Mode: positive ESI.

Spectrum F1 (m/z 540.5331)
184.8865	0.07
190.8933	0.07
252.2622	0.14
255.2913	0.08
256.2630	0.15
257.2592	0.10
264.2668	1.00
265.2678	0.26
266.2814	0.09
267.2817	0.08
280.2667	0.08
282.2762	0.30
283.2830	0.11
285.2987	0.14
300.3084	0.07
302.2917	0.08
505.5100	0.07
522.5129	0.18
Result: Tentative composition C34H70NO3+. Estimated probability 0.80. RT 13.9 min.

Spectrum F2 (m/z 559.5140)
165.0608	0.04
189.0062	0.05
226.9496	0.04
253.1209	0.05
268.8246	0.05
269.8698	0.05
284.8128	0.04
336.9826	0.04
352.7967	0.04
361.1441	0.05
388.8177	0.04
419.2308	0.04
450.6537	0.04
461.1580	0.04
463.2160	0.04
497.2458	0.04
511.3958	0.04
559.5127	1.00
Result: Tentative composition C34H68N2NaO2+. This ion alone may not settle the call. RT 13.9 min.

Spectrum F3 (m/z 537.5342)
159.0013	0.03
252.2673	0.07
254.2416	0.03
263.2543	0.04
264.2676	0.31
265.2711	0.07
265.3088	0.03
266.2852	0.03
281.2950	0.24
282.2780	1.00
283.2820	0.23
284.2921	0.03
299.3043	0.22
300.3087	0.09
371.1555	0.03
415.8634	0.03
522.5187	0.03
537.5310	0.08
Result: Assigned ions: 299.3043 C18H39N2O+, 282.2780 C18H36NO+, 281.2950 C18H37N2+, 264.2676 C18H34N+, 252.2673 C17H34N+. Tentative composition C34H69N2O2+. Estimated probability 0.63. RT 13.9 min.
Candidates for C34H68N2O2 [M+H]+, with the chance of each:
  N-[2-(hexadecanoylamino)ethyl]hexadecanamide, CCCCCCCCCCCCCCCC(=O)NCCNC(=O)CCCCCCCCCCCCCCC: 0.33
  N-(2-aminoethyl)-N-hexadecanoylhexadecanamide, CCCCCCCCCCCCCCCC(=O)N(CCN)C(=O)CCCCCCCCCCCCCCC: 0.04
  not listed: 0.63

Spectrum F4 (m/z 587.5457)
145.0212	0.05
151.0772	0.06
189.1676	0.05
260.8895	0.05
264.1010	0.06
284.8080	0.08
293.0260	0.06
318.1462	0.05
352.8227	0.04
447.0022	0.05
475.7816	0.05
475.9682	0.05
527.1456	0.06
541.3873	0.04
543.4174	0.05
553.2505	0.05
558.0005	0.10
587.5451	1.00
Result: Tentative composition C36H72N2NaO2+. This ion alone may not settle the call. RT 14.3 min.

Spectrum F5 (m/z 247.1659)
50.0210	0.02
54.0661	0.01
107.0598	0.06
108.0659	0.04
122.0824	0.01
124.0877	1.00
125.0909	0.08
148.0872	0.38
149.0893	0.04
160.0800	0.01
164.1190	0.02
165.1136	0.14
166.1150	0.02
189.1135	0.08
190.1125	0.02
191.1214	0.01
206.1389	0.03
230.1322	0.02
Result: Main product ions: 189.1135 C10H13N4+, 165.1136 C8H13N4+, 148.0872 C8H10N3+, 124.0877 C6H10N3+. Tentative composition C12H19N6+. Estimated probability 0.74. RT 16.3 min.

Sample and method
Sample origin: Homo sapiens
Instrument: maXis
Preparation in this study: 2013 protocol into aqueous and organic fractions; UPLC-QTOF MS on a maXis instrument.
Method: aqueous extract, maXis
Material: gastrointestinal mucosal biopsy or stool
Title: Human dataset
Tags: Human, Gastrointestinal tract
